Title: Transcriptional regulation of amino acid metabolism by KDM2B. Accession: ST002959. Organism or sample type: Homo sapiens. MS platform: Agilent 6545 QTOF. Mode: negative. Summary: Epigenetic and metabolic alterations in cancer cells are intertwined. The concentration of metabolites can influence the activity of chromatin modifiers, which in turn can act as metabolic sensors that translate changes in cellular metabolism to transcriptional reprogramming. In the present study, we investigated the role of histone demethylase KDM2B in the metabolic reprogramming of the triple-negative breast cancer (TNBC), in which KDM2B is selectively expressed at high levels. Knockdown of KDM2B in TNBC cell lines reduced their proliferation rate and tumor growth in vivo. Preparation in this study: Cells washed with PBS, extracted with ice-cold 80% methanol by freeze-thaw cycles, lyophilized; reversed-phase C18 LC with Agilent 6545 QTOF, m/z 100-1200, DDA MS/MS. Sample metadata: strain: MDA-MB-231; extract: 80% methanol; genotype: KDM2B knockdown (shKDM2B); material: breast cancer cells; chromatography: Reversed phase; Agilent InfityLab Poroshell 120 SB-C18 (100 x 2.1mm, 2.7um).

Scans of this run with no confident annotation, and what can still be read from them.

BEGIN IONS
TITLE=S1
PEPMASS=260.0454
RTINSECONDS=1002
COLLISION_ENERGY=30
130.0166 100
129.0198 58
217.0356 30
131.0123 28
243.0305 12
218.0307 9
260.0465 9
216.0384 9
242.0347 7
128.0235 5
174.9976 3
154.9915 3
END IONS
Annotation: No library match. Formula: undetermined.

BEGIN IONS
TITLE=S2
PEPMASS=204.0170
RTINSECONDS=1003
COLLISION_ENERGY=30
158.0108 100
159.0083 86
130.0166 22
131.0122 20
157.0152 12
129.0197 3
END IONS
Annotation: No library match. Formula: undetermined. Neutral losses: CH2O2 to 158.0108, C2H2O3 to 130.0166.

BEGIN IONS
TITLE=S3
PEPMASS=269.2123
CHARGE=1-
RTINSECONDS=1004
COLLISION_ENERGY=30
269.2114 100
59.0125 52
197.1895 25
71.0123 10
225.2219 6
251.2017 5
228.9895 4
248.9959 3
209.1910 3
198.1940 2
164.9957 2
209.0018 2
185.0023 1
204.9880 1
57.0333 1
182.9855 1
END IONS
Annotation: C16H29O3-; most likely C16H30O3 as [M-H]-. No structure assigned. Class: Fatty Acyls. This scan alone may not settle the call. Confidence 0.92.
Annotated peaks: m/z 59.0125 C2H3O2-; m/z 71.0123 C3H3O2-; m/z 197.1895 C13H25O-; m/z 269.2114 C16H29O3- precursor
Ranked candidates for C16H30O3 [M-H]-: 14% 6-oxohexadecanoic acid, CCCCCCCCCCC(=O)CCCCC(=O)O (in silico); 86% other

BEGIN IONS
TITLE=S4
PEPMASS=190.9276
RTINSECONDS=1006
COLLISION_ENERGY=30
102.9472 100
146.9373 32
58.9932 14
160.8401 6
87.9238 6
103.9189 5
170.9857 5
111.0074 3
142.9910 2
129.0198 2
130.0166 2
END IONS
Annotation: Reads as inorganic or metal-containing ion. Confidence 0.80.

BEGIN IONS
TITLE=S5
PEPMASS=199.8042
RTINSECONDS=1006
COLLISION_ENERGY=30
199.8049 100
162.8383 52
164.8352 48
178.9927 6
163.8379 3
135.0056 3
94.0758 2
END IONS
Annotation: Reads as inorganic or metal-containing ion. Confidence 0.80.

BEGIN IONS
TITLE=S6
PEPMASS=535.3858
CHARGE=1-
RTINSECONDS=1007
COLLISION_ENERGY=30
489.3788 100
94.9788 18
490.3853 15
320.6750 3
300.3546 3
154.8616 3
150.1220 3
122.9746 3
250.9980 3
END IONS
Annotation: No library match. Ranked ion formulas (unconfirmed): C29H51N4O5- 0.14.

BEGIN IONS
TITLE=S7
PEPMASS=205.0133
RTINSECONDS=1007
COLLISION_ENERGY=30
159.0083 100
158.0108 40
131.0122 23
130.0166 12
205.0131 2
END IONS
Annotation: Ion formula probably C10H5O5-. Another ion of the same compound would help confirm this. Confidence 0.64.

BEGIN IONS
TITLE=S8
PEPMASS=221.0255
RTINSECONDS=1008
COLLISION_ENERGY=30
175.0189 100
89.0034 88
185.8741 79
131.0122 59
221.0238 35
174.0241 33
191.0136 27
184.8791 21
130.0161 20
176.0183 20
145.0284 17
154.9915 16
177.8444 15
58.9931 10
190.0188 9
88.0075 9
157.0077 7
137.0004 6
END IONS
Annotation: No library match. Formula: undetermined. Neutral losses: CH2O to 191.0136, CH2O2 to 175.0189.

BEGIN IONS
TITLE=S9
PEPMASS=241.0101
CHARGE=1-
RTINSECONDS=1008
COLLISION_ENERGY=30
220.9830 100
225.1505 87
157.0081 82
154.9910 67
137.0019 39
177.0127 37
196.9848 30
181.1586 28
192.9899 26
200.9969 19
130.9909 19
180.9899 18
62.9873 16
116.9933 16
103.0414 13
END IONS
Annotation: Ion formula probably C6H4F7O2-.

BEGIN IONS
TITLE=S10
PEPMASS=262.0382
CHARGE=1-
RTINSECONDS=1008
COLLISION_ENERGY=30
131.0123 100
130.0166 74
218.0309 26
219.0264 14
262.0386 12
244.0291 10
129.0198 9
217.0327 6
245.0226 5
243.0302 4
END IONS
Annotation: Reads as metal adduct ion. Confidence 0.60.

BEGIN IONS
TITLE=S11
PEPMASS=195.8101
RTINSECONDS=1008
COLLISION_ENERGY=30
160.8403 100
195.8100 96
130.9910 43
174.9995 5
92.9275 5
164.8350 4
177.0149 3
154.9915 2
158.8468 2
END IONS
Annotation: Reads as inorganic or metal-containing ion. This scan alone may not settle the call. Confidence 0.78.

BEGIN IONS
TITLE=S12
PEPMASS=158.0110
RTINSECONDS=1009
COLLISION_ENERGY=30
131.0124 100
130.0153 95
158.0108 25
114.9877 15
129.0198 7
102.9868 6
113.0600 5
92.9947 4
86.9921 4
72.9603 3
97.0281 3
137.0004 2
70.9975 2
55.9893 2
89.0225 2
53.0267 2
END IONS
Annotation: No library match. Formula: undetermined. Neutral losses: CO to 130.0153.

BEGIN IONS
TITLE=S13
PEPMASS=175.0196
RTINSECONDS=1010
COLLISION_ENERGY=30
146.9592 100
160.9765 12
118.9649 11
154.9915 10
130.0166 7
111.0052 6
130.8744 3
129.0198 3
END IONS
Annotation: Reads as inorganic or metal-containing ion. Confidence 0.80.

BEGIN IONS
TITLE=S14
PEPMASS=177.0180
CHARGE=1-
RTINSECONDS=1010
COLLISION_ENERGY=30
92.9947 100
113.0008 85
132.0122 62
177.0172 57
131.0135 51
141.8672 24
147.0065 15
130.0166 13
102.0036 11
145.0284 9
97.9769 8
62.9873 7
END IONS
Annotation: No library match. Formula: undetermined. Neutral losses: CH2O to 147.0065, CH2O2 + H2O to 113.0008.

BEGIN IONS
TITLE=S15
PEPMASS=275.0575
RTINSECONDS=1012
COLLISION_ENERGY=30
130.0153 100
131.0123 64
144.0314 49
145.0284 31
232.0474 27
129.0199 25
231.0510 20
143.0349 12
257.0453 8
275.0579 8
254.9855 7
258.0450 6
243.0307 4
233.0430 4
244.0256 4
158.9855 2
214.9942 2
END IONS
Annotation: Reads as nickel adduct ion (NiC12H15N3O-). Confidence 0.51.
